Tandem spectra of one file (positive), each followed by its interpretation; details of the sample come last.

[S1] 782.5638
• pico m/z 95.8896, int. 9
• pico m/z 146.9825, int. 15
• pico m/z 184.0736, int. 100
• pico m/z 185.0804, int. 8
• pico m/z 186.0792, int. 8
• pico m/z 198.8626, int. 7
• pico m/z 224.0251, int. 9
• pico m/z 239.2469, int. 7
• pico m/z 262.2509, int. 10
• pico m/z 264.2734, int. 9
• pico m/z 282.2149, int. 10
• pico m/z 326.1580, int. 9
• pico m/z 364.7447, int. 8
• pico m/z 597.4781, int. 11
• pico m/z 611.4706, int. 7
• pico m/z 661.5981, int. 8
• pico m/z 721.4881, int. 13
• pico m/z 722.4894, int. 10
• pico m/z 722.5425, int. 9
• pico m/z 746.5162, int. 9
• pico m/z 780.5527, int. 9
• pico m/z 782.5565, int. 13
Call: Tentatively the lipid PC 36:4 (C44H80NO8P, [M+H]+). Estimated probability 0.52. Observed at 9.2 min.
Annotated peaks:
722.5425 C42H77NO6P+
262.2509 C18H32N+
185.0804 C9H13O4+

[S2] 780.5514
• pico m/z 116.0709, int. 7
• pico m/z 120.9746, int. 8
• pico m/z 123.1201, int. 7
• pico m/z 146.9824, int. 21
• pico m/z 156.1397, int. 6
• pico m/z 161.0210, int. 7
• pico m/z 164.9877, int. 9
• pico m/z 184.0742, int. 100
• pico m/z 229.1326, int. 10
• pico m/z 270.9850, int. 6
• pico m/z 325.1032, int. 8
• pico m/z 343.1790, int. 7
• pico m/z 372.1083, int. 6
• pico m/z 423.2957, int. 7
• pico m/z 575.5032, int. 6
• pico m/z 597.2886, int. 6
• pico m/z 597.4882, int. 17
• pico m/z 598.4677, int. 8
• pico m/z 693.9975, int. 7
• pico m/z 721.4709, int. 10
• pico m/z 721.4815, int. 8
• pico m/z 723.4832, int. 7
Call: Probably PC 36:5, C44H78NO8P, as [M+H]+. Estimated probability 0.81. Observed at 9.3 min.
Annotated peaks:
721.4815 C41H70O8P+
575.5032 C37H67O4+
161.0210 C2H10O6P+
116.0709 C5H10NO2+

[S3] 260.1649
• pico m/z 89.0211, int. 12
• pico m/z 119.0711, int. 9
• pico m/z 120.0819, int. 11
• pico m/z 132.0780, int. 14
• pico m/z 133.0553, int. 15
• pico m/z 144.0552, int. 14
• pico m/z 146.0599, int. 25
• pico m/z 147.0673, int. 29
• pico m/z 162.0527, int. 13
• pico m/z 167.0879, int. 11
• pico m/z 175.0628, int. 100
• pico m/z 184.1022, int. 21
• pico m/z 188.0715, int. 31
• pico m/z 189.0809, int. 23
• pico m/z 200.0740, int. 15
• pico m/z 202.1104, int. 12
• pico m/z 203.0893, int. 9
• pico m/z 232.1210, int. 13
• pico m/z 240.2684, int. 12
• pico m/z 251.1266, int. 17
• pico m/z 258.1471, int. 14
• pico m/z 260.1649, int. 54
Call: [M+H]+ of C16H21NO2; probably 2-heptyl-3-hydroxy-4(1H)-Quinolone, CCCCCCCc1nc2ccccc2c(O)c1O or a near isomer. Observed at 9.7 min.

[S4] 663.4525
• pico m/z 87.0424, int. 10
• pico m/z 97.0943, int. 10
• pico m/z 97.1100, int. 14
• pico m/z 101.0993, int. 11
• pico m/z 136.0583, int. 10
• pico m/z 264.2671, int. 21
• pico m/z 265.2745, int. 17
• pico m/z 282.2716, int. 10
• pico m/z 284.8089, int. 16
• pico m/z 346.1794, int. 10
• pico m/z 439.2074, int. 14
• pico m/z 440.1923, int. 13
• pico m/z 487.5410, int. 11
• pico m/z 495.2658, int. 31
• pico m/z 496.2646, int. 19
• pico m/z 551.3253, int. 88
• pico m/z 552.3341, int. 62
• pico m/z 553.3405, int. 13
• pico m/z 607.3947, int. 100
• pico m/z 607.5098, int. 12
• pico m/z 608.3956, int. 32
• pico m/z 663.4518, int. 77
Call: [M+H]+ of C42H63O4P; a weak lead is Tris(2,4-di-tert-butylphenyl)phosphate, CC(C)(C)c1ccc(OP(=O)(Oc2ccc(C(C)(C)C)cc2C(C)(C)C)Oc2ccc(C(C)(C)C)cc2C(C)(C)C)c(C(C)(C)C)c1 or something close to it. Estimated probability 0.57. Observed at 9.9 min.
Annotated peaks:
663.4518 C42H64O4P+ precursor
607.3947 C38H56O4P+
551.3253 C34H48O4P+
495.2658 C30H40O4P+
Possible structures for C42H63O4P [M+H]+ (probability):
Tris(2,4-di-tert-butylphenyl)phosphate, CC(C)(C)c1ccc(OP(=O)(Oc2ccc(C(C)(C)C)cc2C(C)(C)C)Oc2ccc(C(C)(C)C)cc2C(C)(C)C)c(C(C)(C)C)c1: 43%
tris(2,6-ditert-butylphenyl) phosphate, CC(C)(C)c1cccc(C(C)(C)C)c1OP(=O)(Oc1c(C(C)(C)C)cccc1C(C)(C)C)Oc1c(C(C)(C)C)cccc1C(C)(C)C: 3%
something else: 54%

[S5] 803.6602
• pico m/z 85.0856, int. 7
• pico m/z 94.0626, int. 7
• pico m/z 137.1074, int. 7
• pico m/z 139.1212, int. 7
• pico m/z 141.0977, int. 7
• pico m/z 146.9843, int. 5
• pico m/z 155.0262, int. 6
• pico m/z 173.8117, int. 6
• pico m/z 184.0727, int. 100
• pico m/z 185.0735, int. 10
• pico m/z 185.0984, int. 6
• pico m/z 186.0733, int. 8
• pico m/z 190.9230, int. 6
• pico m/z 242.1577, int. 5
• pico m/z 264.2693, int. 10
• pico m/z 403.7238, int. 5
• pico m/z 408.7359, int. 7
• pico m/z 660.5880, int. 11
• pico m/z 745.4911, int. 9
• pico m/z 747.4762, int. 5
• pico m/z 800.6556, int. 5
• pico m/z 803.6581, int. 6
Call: Tentatively the lipid SM 40:1;O3 (C45H91N2O7P, [M+H]+). Estimated probability 0.57. Observed at 9.5 min.
Annotated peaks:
803.6581 C45H92N2O7P+ precursor
264.2693 C18H34N+
146.9843 C4H4O4P+
137.1074 C8H13N2+

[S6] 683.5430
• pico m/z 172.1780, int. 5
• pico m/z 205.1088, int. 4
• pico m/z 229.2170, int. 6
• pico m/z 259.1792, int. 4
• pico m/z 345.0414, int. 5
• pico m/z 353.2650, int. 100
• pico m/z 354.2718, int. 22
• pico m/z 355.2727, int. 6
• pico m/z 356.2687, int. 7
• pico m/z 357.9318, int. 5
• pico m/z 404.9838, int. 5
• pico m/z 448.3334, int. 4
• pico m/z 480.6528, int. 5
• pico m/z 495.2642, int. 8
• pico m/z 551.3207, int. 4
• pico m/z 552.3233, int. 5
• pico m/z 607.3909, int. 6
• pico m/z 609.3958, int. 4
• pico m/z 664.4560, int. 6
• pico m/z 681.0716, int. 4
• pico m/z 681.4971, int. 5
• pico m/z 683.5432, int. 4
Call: Composition C38H76NaO8+; not identified further. A better scan would help confirm this. Estimated probability 0.91. Observed at 8.4 min.
Annotated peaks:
683.5432 C38H76NaO8+ precursor
353.2650 C19H38NaO4+
229.2170 C14H29O2+
205.1088 C9H17O5+

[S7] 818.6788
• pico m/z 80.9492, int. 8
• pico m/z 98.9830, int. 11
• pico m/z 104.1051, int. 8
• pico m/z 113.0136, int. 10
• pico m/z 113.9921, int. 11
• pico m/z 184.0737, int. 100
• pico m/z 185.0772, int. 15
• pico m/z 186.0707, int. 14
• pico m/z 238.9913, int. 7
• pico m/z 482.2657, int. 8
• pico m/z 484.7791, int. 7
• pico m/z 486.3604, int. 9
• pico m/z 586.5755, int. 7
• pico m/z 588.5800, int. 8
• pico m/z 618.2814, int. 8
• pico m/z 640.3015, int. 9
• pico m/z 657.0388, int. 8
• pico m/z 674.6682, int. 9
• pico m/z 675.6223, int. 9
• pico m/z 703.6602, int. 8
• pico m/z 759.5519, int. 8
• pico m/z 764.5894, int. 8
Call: Best ion formula, uncertain: C46H94N2O7P+. The selected precursor is its M+1 isotope peak. Estimated probability 0.68. Observed at 8.7 min.

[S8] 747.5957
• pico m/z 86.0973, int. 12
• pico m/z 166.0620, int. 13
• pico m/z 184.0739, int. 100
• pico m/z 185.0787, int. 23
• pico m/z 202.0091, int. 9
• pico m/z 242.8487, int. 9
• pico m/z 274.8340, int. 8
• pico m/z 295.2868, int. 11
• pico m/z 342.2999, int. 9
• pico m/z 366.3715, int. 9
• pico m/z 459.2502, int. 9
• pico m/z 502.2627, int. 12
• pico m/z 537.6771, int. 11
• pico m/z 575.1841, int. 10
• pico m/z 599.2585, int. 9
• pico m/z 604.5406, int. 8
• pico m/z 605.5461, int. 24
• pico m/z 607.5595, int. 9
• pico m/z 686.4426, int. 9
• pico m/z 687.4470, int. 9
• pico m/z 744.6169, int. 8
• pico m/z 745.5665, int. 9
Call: Best ion formula, uncertain: C41H84N2O7P+. A better scan would help confirm this. Estimated probability 0.62. Observed at 8.9 min.
Annotated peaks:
604.5406 C35H75NO4P+
366.3715 C24H48NO+
342.2999 C20H40NO3+
166.0620 C5H13NO3P+
86.0973 C5H12N+

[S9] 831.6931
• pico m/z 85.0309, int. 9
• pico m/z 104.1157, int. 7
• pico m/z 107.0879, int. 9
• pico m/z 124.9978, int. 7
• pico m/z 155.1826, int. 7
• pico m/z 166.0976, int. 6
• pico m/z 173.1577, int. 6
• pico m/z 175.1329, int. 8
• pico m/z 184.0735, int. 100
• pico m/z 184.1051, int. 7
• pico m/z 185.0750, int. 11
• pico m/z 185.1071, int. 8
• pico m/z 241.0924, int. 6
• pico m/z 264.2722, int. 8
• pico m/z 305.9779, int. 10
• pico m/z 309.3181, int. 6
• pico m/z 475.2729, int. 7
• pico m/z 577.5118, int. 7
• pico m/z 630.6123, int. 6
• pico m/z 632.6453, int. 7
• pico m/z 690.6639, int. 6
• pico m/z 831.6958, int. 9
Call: Best ion formula, uncertain: C47H96N2O7P+. Estimated probability 0.74. Observed at 9.7 min.
Annotated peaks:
831.6958 C47H96N2O7P+ precursor
185.1071 C12H13N2+
175.1329 C9H19O3+
124.9978 C4HN2O3+

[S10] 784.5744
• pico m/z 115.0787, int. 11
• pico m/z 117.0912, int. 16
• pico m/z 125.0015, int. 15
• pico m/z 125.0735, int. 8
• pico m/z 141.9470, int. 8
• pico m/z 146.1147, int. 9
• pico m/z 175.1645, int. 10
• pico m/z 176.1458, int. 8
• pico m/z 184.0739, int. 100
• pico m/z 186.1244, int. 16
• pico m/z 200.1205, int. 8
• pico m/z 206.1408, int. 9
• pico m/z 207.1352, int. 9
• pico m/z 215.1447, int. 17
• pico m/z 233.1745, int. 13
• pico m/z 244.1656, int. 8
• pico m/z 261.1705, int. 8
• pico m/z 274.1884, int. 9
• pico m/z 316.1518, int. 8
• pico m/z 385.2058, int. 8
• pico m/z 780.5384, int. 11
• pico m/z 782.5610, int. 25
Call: [M]+ of C44H83NO6PS; a weak lead is arachidonoyl monothiophosphatidylcholine, CCCCCC=CCC=CCC=CCC=CCCCC(=O)SC(COCCCCCCCCCCCCCCCC)COP(=O)(O)OCC[N+](C)(C)C or something close to it. A better scan would help confirm this. Estimated probability 0.52. Observed at 9.8 min.
Annotated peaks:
176.1458 C9H22NS+
117.0912 C6H13O2+
Possible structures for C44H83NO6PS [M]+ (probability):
arachidonoyl monothiophosphatidylcholine, CCCCCC=CCC=CCC=CCC=CCCCC(=O)SC(COCCCCCCCCCCCCCCCC)COP(=O)(O)OCC[N+](C)(C)C: 52%
something else: 48%

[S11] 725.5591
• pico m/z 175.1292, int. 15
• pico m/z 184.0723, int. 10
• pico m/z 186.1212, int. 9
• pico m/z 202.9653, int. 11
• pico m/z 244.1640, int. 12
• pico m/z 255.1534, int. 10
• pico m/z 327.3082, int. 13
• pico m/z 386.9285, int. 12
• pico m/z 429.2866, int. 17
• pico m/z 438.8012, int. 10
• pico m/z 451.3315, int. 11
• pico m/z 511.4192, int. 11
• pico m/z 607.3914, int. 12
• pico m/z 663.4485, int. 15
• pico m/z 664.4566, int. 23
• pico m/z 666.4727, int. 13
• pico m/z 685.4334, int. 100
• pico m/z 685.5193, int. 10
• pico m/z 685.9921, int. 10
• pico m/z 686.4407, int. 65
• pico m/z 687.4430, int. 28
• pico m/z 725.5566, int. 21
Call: Best ion formula, uncertain: C41H78N2O6P+. Much of the strong signal is not assigned to this ion. Observed at 9.3 min.

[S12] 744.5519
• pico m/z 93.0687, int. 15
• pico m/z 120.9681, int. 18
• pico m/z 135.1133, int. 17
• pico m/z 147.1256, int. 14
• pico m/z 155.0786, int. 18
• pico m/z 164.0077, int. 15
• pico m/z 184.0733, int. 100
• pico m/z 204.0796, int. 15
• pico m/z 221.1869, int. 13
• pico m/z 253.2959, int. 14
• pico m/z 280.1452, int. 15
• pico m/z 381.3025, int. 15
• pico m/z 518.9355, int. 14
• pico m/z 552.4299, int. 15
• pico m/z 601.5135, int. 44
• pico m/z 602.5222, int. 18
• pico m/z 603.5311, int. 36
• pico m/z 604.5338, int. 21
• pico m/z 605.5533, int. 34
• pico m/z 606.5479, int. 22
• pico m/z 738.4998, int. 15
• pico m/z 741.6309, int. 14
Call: Best ion formula, uncertain: C41H79NO8P+. Class: Glycerophospholipids. Estimated probability 0.74. Observed at 9.2 min.
Annotated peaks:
606.5479 C38H72NO4+
605.5533 C39H73O4+
603.5311 C39H71O4+
602.5222 C35H73NO4P+
120.9681 C2H2O4P+
93.0687 C7H9+

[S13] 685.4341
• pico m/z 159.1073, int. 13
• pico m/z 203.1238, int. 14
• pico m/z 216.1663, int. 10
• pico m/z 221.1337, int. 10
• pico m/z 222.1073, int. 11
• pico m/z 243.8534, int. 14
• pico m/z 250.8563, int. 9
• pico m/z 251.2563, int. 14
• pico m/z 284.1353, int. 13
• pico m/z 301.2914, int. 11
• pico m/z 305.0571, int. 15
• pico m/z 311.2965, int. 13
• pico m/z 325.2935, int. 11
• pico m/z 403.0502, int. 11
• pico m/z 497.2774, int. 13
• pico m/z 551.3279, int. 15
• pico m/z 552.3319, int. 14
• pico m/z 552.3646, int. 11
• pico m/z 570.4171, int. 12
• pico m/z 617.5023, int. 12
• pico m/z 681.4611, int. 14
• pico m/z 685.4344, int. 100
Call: Composition C42H63NaO4P+; not identified further. Another ion of the same compound would help confirm this. Observed at 8.9 min.

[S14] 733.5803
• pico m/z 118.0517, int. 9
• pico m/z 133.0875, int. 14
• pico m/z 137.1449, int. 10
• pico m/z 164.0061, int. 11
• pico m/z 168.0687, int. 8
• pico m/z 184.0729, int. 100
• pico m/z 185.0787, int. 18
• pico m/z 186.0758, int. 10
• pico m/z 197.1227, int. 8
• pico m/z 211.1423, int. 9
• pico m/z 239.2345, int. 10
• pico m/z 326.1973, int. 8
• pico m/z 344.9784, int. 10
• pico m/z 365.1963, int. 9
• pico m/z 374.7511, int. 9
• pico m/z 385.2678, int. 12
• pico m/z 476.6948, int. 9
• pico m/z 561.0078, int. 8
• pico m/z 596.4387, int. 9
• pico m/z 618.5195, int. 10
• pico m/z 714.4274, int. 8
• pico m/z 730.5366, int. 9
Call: Best ion formula, uncertain: C40H82N2O7P+. A better scan would help confirm this. Estimated probability 0.70. Observed at 8.7 min.
Annotated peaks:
618.5195 C35H73NO5P+

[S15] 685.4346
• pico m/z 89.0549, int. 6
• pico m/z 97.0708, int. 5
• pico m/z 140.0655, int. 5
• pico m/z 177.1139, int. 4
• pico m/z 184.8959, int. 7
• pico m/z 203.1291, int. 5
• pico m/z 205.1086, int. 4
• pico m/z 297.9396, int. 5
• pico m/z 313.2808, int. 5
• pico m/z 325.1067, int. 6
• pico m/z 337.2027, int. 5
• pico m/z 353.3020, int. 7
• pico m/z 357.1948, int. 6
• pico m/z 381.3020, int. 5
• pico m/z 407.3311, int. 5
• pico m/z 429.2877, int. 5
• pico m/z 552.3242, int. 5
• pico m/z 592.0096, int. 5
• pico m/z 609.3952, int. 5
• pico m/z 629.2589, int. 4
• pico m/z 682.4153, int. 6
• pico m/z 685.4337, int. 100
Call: Best ion formula, uncertain: C42H63NaO4P+. Another ion of the same compound would help confirm this. Observed at 9.4 min.

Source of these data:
Acquired on: maXis
Study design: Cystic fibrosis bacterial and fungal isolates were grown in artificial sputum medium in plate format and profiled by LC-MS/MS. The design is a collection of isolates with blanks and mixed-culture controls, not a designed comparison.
Run type: blank
Dataset: CF Strains ASM Media
Tags: Cystic Fibrosis, isolates, pathogen
